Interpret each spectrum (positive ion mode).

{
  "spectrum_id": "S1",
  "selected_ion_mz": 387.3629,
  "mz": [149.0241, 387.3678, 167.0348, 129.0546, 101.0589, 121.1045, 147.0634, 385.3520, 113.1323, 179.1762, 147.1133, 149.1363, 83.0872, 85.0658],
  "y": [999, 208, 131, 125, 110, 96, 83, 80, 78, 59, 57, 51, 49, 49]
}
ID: Tentative composition C27H47O+. This scan alone may not settle the call. Some main peaks are unassigned, so the spectrum may be mixed. RT 437 s.

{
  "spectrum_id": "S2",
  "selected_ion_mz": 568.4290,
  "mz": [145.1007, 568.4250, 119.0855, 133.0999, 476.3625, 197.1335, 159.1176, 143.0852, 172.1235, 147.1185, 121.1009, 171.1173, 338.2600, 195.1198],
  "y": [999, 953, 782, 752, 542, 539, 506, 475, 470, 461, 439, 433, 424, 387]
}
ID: By mass alone: 171.1173 C13H15+, 159.1176 C12H15+, 145.1007 C11H13+, 143.0852 C11H11+, 121.1009 C9H13+, 119.0855 C9H11+. RT 450 s.

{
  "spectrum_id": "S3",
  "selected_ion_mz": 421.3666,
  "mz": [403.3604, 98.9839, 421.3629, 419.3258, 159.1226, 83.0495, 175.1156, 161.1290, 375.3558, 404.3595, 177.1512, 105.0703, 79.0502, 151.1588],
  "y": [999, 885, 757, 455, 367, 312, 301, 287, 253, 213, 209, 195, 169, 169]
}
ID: By mass alone: 105.0703 C8H9+, 83.0495 C5H7O+. RT 446 s.

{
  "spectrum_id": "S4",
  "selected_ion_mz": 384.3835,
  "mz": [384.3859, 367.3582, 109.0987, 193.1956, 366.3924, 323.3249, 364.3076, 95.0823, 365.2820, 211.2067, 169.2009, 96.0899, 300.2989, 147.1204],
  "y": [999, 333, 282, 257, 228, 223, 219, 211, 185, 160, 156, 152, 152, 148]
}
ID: Ion formula C24H50NO2+; adduct and structure open. RT 458 s.

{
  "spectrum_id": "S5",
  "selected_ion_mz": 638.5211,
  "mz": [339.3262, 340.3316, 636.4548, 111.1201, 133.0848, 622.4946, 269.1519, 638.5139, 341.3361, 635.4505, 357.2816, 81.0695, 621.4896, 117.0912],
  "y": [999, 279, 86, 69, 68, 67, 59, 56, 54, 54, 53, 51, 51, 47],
  "label": ["C22H43O2+", "", "", "", "", "", "C18H21O2+", "C34H72NO9+ (precursor)", "", "", "", "C6H9+", "C34H69O9+", "C6H13O2+"]
}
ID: C34H72NO9+; most likely C34H68O9 as [M+NH4]+. No structure assigned. RT 431 s.
Ranked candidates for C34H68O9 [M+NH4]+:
- CCCCCCCCCCCCCCCCCCCC(=O)OCCOCCOCCOCCOCCOCCOCCO (in silico), p=18%
- CCCCCCCCC=CCCCCCCCCOCCOCCOCCOCCOCCOCCOCCOCCO, p=7%
- something else, p=75%

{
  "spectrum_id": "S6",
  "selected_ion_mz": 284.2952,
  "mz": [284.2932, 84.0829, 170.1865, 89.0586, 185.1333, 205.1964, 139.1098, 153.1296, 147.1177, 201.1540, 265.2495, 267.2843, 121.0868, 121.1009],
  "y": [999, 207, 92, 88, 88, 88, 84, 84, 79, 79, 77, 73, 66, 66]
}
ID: Tentative composition C18H38NO+. RT 453 s.

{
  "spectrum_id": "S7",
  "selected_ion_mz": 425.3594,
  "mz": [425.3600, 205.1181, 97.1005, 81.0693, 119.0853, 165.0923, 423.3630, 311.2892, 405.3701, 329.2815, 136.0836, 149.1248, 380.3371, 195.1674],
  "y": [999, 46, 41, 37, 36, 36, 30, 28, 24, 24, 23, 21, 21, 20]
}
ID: Tentative composition C24H50NaO4+. This ion alone may not settle the call. RT 443 s.

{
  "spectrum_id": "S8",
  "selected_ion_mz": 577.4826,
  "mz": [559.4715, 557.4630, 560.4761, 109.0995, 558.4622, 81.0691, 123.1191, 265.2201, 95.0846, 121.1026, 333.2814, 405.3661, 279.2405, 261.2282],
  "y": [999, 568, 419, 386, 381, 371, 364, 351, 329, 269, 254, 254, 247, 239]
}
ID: Tentative composition C36H65O5+. RT 447 s.

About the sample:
Sample origin: Homo sapiens
Instrument: maXis
Study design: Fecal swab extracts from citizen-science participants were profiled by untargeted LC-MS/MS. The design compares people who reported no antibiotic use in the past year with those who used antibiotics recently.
Material: feces (swab extract)
Method: RP C18 LC-MS/MS positive, maXis qTOF
Extract: 90% ethanol
Title: AMG 500 antibiotics 09222016
